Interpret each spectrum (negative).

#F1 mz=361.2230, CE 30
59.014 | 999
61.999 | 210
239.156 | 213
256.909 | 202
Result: Tentative composition C18H33O7-. The spectrum may be mixed. RT = 19.4 min.
Assigned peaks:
  59.014 C2H3O2-

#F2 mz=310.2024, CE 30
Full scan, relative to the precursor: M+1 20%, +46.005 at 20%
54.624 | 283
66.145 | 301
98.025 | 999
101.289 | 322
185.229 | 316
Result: Tentative composition C17H28NO4-. This scan alone may not settle the call. Much of the strong signal is not assigned to this ion. RT = 19.4 min

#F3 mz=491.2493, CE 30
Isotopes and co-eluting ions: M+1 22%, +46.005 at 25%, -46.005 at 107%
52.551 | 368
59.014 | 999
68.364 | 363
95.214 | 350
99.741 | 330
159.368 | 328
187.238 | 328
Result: Ion formula C23H39O11-; adduct and structure open. This ion alone may not settle the call. Much of the strong signal is not assigned to this ion. RT = 19.4 min

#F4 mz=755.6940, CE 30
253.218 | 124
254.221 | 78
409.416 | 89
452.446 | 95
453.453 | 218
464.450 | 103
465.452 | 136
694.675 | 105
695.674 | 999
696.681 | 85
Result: Tentative composition C46H92NO6-. The selected precursor is its M+1 isotope peak. The spectrum may be mixed. RT = 19.4 min

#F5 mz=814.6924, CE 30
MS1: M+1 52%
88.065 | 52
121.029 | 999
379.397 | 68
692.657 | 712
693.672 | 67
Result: Tentative composition C51H92NO6-. This ion alone may not settle the call. RT = 19.4 min.
Assigned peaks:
  121.029 C7H5O2-
  692.657 C44H86NO4- (C7H6O2 lost)

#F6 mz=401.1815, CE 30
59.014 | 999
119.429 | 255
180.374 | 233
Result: Ion formula C19H29O9-; adduct and structure open. This scan alone may not settle the call. The spectrum may be mixed. RT = 19.4 min.
Assigned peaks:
  59.014 C2H3O2-

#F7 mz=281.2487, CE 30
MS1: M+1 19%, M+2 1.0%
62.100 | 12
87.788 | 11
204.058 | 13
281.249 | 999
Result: Tentative composition C18H33O2-. This scan alone may not settle the call. RT = 19.4 min

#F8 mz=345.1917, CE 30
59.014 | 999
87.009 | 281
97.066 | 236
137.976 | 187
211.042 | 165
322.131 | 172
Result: Tentative composition C17H29O7-. The spectrum may be mixed. RT = 19.4 min.
Assigned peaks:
  59.014 C2H3O2-
  87.009 C3H3O3-
  97.066 C6H9O-

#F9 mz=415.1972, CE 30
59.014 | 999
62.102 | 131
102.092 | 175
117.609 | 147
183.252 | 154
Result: Ion formula C20H31O9-; adduct and structure open. This scan alone may not settle the call. The spectrum may be mixed. RT = 19.4 min.
Assigned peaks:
  59.014 C2H3O2-

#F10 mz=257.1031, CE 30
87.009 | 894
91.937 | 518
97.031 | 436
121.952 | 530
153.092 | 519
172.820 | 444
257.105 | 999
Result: Ion formula C12H17O6-; adduct and structure open. This scan alone may not settle the call. The spectrum may be mixed. RT = 19.4 min

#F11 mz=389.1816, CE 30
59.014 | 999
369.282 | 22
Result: Ion formula C18H29O9-; adduct and structure open. This scan alone may not settle the call. The spectrum may be mixed. RT = 19.4 min.
Assigned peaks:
  59.014 C2H3O2-

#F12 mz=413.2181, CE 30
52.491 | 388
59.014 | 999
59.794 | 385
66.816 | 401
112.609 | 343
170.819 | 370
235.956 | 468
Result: Tentative composition C21H33O8-. This ion alone may not settle the call. Much of the strong signal is not assigned to this ion. The spectrum may be mixed. RT = 19.4 min

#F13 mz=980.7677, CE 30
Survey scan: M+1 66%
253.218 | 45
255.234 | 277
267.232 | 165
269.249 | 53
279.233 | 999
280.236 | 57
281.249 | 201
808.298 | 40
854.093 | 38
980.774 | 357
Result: Ion C57H107NO9P-, likely [M-H]- of C57H108NO9P; structure open. RT = 19.4 min.
Assigned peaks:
  253.218 C16H29O2-
  267.232 C17H31O2-
  269.249 C17H33O2-
  279.233 C18H31O2-
  281.249 C18H33O2-
  980.774 precursor
Structure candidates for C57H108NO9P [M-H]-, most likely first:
  CCCCCC=CCC=CCCCCCCCC(=O)OC(COC(=O)CCCCCCCCCCCCCCCCC)COP(=O)(O)OCCNC(=O)CCCCCCCCCCCCCCC (0.05)
  CCCCCC=CCC=CCCCCCCCC(=O)OCC(COP(=O)(O)OCCNC(=O)CCCCCCCCCCCCCCCCC)OC(=O)CCCCCCCCCCCCCCC (0.04)
  CCCCCC=CCC=CCCCCCCCC(=O)OC(COC(=O)CCCCCCCCCCCCCCC)COP(=O)(O)OCCNC(=O)CCCCCCCCCCCCCCCCC (0.03)
  something else (0.88)

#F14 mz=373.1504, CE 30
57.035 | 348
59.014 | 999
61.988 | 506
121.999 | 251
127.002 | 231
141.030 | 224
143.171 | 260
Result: Tentative composition C17H25O9-. This ion alone may not settle the call. The spectrum may be mixed. RT = 19.4 min

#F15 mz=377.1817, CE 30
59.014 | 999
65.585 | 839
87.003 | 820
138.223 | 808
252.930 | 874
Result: Tentative composition C17H29O9-. This scan alone may not settle the call. Much of the strong signal is not assigned to this ion. The spectrum may be mixed. RT = 19.4 min

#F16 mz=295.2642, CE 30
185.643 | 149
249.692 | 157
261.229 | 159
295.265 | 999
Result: Ion formula C19H35O2-; adduct and structure open. May be an in-source fragment. The spectrum may be mixed. RT = 19.4 min

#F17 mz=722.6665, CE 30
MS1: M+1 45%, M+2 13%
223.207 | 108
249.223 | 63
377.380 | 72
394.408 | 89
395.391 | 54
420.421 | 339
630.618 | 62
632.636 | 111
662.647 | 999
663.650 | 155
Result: Ion C45H88NO5-, likely [M+CH3COO]- of C43H85NO3; structure open. RT = 19.4 min.
Assigned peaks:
  223.207 C15H27O-
  377.380 C26H49O-
  420.421 C28H54NO-
  630.618 C42H80NO2- (C3H8O3 lost)
  632.636 C42H82NO2- (C3H6O3 lost)
  662.647 C43H84NO3- (C2H4O2 lost)

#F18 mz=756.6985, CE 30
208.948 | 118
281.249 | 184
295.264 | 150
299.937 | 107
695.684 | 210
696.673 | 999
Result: Tentative composition C46H92NO6-. The selected precursor is its M+2 isotope peak. The spectrum may be mixed. RT = 19.4 min

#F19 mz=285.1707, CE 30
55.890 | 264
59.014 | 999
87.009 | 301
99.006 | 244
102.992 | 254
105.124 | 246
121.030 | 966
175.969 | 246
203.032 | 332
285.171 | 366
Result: Ion formula C15H25O5-; adduct and structure open. This scan alone may not settle the call. The spectrum may be mixed. RT = 19.4 min.
Assigned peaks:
  59.014 C2H3O2-
  87.009 C3H3O3- (C12H22O2 lost)
  121.030 C7H5O2- (C8H20O3 lost)
  285.171 precursor

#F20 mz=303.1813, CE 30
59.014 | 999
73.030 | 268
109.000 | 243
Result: Tentative composition C15H27O6-. The spectrum may be mixed. RT = 19.4 min.
Assigned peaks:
  59.014 C2H3O2-
  73.030 C3H5O2-

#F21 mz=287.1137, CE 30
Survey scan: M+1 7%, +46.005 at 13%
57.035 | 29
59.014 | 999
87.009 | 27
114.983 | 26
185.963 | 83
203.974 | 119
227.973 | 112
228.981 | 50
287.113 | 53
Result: Tentative composition C13H19O7-. RT = 19.4 min.
Assigned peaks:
  59.014 C2H3O2-
  287.113 precursor

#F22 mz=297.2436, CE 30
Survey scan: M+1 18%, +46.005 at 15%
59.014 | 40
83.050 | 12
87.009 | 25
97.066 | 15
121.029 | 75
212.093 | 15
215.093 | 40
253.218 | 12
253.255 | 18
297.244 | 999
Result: Ion formula C18H33O3-; adduct and structure open. RT = 19.4 min.
Assigned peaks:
  59.014 C2H3O2-
  83.050 C5H7O-
  87.009 C3H3O3-
  97.066 C6H9O-
  253.218 C16H29O2- (C2H4O lost)
  253.255 C17H33O- (CO2 lost)
  297.244 precursor

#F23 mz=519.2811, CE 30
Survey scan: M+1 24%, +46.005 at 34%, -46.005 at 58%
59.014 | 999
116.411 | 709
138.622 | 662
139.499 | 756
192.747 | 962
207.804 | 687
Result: Tentative composition C25H43O11-. This ion alone may not settle the call. Much of the strong signal is not assigned to this ion. RT = 19.4 min

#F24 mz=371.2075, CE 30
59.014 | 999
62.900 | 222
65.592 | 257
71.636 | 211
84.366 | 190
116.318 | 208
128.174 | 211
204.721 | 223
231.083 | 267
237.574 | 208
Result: Tentative composition C19H31O7-. Much of the strong signal is not assigned to this ion. The spectrum may be mixed. RT = 19.4 min

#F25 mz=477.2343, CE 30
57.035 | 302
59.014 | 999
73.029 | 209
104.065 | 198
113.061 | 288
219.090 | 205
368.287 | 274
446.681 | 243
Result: Tentative composition C22H37O11-. This scan alone may not settle the call. The spectrum may be mixed. RT = 19.4 min.
Assigned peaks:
  57.035 C3H5O-
  59.014 C2H3O2-
  73.029 C3H5O2-
  113.061 C6H9O2-

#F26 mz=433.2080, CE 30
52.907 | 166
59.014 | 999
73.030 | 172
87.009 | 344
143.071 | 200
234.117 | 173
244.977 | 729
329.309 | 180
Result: Tentative composition C20H33O10-. This scan alone may not settle the call. The spectrum may be mixed. RT = 19.4 min.
Assigned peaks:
  59.014 C2H3O2-
  73.030 C3H5O2-
  87.009 C3H3O3-
  143.071 C7H11O3-

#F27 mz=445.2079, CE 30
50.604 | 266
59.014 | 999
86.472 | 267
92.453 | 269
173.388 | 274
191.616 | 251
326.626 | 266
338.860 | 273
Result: Tentative composition C21H33O10-. This scan alone may not settle the call. Much of the strong signal is not assigned to this ion. The spectrum may be mixed. RT = 19.4 min

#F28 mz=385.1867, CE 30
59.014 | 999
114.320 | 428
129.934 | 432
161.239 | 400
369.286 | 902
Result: Tentative composition C19H29O8-. This scan alone may not settle the call. Much of the strong signal is not assigned to this ion. The spectrum may be mixed. RT = 19.4 min

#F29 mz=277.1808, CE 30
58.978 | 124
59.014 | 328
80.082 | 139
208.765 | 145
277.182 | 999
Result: Tentative composition C17H25O3-. The spectrum may be mixed. RT = 19.4 min

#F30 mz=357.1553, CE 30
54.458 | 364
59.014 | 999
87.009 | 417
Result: Ion formula C17H25O8-; adduct and structure open. The spectrum may be mixed. RT = 19.4 min.
Assigned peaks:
  59.014 C2H3O2-
  87.009 C3H3O3-

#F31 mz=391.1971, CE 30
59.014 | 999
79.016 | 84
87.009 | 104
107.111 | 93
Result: Tentative composition C18H31O9-. The spectrum may be mixed. RT = 19.4 min.
Assigned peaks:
  59.014 C2H3O2-
  87.009 C3H3O3-

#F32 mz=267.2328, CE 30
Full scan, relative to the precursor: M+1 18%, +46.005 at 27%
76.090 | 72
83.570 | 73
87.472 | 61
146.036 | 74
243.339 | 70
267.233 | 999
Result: Tentative composition C17H31O2-. May be an in-source fragment. RT = 19.4 min

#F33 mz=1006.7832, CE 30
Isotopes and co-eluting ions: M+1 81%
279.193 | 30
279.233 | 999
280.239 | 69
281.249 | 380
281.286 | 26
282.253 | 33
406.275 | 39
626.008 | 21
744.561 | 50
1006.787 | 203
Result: Ion C59H109NO9P-, likely [M-H]- of C59H110NO9P; structure open. RT = 19.4 min.
Assigned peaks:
  279.233 C18H31O2-
  281.249 C18H33O2-
  1006.787 precursor
Structure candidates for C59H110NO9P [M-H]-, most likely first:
  CCCCCC=CCC=CCCCCCCCC(=O)OCC(COP(=O)(O)OCCNC(=O)CCCCCCCCCCCCCCCCC)OC(=O)CCCCCCCC=CCCCCCCCC (0.29)
  something else (0.71)

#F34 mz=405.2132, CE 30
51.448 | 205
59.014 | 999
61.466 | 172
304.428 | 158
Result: Tentative composition C19H33O9-. This scan alone may not settle the call. The spectrum may be mixed. RT = 19.4 min.
Assigned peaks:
  59.014 C2H3O2-

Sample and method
Acquired on: Thermo Orbitrap ID-X Tribrid
Run type: pooled QC
Method: negative mode lipidomics, C18
Sample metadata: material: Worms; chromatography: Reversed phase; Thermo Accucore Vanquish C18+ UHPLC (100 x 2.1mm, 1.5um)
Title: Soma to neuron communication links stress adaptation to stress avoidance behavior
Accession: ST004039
